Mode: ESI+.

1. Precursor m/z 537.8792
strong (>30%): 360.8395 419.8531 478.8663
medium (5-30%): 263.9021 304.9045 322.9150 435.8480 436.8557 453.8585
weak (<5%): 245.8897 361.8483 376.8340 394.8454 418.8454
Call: Likely inorganic or metal-containing ion. Retention time: 12.2 min.

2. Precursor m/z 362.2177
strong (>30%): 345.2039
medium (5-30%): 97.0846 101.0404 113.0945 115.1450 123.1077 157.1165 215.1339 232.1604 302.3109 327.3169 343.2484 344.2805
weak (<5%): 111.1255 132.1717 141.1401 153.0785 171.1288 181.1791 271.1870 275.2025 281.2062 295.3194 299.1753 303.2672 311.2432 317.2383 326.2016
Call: Composition C17H32NO7+; not identified further. This scan alone may not settle the call. Retention time: 12.2 min.

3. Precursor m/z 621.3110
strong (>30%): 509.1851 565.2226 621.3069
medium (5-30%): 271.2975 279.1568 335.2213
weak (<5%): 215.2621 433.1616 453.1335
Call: Composition C33H51O7P2+; not identified further. This scan alone may not settle the call. Retention time: 12.2 min.

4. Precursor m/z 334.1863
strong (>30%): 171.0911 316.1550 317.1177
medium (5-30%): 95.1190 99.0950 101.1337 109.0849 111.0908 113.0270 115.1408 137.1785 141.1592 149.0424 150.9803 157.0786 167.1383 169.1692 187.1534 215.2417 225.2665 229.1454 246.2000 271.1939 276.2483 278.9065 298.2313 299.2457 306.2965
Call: Composition C15H28NO7+; not identified further. This scan alone may not settle the call. Retention time: 12.2 min.

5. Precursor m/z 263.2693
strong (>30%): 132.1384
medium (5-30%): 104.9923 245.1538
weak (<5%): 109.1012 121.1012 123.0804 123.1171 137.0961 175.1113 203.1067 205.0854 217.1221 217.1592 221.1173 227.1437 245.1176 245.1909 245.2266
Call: Ion formula probably C14H35N2O2+. Retention time: 12.2 min.
Fragment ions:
132.1384: C7H18NO+ (loss of C7H17NO)

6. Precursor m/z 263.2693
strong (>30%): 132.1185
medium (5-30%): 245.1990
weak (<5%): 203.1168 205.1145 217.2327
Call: Ion formula probably C14H35N2O2+. This scan alone may not settle the call. Much of the strong signal is not assigned to this ion. Retention time: 12.3 min.

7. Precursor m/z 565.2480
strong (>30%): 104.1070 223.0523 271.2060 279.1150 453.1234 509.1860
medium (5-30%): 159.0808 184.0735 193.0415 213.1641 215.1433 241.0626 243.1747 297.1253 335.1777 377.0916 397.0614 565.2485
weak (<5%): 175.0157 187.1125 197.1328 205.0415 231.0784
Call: Ion formula probably C29H43O7P2+. Retention time: 12.3 min.
Fragment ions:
565.2485: C29H43O7P2+ (precursor)
509.1860: C25H35O7P2+ (loss of C4H8)
453.1234: C21H27O7P2+ (loss of C8H16)
397.0614: C17H19O7P2+ (loss of C12H24)
377.0916: C15H23O7P2+ (loss of C14H20)
335.1777: C19H28O3P+
297.1253: C15H22O4P+
279.1150: C15H20O3P+
271.2060: C19H27O+
243.1747: C17H23O+
241.0626: C11H14O4P+
223.0523: C11H12O3P+
215.1433: C15H19O+
213.1641: C16H21+
159.0808: C11H11O+

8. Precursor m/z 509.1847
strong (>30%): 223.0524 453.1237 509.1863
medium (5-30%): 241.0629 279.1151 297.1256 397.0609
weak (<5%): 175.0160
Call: Likely metal adduct ion. Retention time: 12.3 min.

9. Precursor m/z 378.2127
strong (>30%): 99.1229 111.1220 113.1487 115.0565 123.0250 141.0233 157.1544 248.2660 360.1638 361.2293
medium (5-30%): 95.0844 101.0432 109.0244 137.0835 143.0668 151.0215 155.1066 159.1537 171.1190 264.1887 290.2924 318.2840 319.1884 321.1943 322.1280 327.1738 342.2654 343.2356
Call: Ion formula probably C17H32NO8+. This scan alone may not settle the call. Retention time: 12.4 min.

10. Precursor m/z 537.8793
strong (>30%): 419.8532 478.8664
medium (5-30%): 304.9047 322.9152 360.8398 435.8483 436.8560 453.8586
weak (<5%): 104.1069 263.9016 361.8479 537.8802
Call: Likely inorganic or metal-containing ion. Retention time: 12.4 min.

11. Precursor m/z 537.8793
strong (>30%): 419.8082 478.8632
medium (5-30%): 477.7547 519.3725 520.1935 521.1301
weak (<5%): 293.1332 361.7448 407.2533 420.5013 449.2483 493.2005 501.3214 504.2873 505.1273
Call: Likely inorganic or metal-containing ion. Retention time: 12.4 min.

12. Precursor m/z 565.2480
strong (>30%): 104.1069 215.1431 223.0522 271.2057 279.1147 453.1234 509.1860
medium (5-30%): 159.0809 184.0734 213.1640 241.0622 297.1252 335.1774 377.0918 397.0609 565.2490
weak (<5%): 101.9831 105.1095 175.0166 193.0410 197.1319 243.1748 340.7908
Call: Ion formula probably C29H43O7P2+. Retention time: 12.4 min.
Fragment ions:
565.2490: C29H43O7P2+ (precursor)
509.1860: C25H35O7P2+ (loss of C4H8)
453.1234: C21H27O7P2+ (loss of C8H16)
397.0609: C17H19O7P2+ (loss of C12H24)
377.0918: C15H23O7P2+ (loss of C14H20)
335.1774: C19H28O3P+
297.1252: C15H22O4P+
279.1147: C15H20O3P+
271.2057: C19H27O+
241.0622: C11H14O4P+
223.0522: C11H12O3P+
215.1431: C15H19O+
213.1640: C16H21+
159.0809: C11H11O+

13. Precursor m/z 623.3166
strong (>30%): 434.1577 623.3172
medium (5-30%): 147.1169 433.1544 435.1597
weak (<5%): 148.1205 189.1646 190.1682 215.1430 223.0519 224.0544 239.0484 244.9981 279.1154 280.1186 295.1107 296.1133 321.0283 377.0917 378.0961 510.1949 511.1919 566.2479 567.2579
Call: Ion formula probably C33H51O7P2+. What was isolated is the M+2 isotope of that ion. Retention time: 12.4 min.

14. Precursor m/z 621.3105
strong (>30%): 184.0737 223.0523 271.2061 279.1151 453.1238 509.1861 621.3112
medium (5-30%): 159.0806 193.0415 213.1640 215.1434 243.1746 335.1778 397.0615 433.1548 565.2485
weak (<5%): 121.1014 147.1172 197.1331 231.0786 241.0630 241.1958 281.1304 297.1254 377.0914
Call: Mass differences fit C4H8 to 565.2485. Formula candidates: C33H51O7P2+ 0.22. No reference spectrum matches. Retention time: 12.5 min.

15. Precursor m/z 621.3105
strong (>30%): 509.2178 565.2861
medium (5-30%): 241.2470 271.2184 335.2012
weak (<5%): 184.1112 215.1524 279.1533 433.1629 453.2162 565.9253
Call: Likely formula C33H50O7P2 ([M+H]+, ion C33H51O7P2+). Class: Benzene and substituted derivatives. This scan alone may not settle the call. Retention time: 12.5 min.
Fragment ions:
565.2861: C30H47O6P2+ (loss of C3H4O)
335.2012: C23H27O2+
Chance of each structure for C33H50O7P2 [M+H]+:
CC(C)(C)c1ccc(OP2OCC3(CO2)COP(=O)(Oc2ccc(C(C)(C)C)cc2C(C)(C)C)OC3)c(C(C)(C)C)c1 0.29
CC(C)(C)c1ccc(OP2(=O)OCC3(CO2)COP(=O)(c2ccc(C(C)(C)C)cc2C(C)(C)C)OC3)c(C(C)(C)C)c1 (in silico) 0.03
other 0.68

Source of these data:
Species: Homo sapiens
Acquired on: LTQ Velos ETD
Method: LC-MS/MS lipidomics positive mode
Clinical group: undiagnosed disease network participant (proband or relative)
Material: blood plasma
Project: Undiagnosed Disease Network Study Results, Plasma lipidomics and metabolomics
